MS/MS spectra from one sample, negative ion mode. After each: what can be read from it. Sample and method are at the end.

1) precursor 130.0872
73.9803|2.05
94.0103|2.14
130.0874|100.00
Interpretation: The ion is C6H12NO2-. A better scan would help confirm this. Observed at 5.7 min. CE 20.

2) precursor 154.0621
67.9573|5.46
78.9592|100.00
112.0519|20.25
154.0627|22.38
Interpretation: The ion is C6H8N3O2-. A better scan would help confirm this. Much of the strong signal is not assigned to this ion. The spectrum may be mixed. Observed at 5.8 min. CE 30.

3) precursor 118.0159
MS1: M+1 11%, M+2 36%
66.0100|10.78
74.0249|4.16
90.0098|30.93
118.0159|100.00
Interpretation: The ion is C4N5-. Observed at 5.8 min. CE 40.

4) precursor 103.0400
59.0139|100.00 <C2H3O2- (loss of C2H4O)>
76.0067|19.23
103.0399|32.50 <C4H7O3- (precursor)>
Interpretation: The ion is C4H7O3-. A better scan would help confirm this. Estimated probability 0.98. The spectrum may be mixed. Observed at 5.8 min. CE 40.

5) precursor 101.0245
73.0299|84.37 <C3H5O2- (loss of CO)>
77.0438|71.07
101.0252|100.00 <C4H5O3- (precursor)>
Interpretation: The ion is C4H5O3-. A better scan would help confirm this. Estimated probability 0.98. The spectrum may be mixed. Observed at 5.8 min. CE 40.

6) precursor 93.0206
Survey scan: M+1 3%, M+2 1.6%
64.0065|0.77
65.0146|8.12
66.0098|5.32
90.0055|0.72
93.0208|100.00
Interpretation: C3HN4-; most likely C3H2N4 as [M-H]-. No structure assigned. Observed at 5.8 min. CE 40.

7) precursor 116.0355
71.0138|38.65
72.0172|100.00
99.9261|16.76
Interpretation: Best ion formula, uncertain: C4H6NO3-. The spectrum may be mixed. Observed at 5.8 min. CE 40.

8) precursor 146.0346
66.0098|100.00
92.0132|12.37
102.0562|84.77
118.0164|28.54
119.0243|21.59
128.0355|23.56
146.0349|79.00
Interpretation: Best ion formula, uncertain: C7H4N3O-. Estimated probability 0.68. Observed at 5.8 min. CE 40.

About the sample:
Mass spectrometer: Thermo Orbitrap Exploris 120
Run type: pooled QC
Run details: chromatography: HILIC; Premier ZHILIC column (2.1 × 100 mm, 1.7 μm); material: Colon
Project: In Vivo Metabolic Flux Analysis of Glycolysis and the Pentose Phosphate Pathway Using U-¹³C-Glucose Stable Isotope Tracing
